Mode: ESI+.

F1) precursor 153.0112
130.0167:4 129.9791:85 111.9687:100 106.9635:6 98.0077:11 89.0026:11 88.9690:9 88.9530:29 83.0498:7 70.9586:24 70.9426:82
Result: Reads as inorganic or metal-containing ion. Retention 16.1 min.

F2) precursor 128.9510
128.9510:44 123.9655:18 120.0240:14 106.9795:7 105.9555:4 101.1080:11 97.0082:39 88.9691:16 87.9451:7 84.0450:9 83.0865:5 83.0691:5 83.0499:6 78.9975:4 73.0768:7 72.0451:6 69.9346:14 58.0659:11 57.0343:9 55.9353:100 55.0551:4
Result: Ion formula probably C2H3Cl2O2+. This spectrum alone may not be enough to confirm it. Much of the strong signal is not assigned to this ion. Retention 16.0 min.

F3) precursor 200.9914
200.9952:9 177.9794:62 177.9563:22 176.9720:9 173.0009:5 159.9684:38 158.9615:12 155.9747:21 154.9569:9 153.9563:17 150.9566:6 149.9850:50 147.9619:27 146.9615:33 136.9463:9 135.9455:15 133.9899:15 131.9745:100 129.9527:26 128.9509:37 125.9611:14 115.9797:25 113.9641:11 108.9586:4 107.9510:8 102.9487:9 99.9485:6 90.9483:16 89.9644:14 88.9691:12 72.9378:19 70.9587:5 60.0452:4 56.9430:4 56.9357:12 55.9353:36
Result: Reads as inorganic or metal-containing ion. Retention 16.1 min.

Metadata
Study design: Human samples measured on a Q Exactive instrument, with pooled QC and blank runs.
This injection: run type: pooled QC; method: Q Exactive
Study: data grenoble-08-06-2020-blabla
Keywords: chu
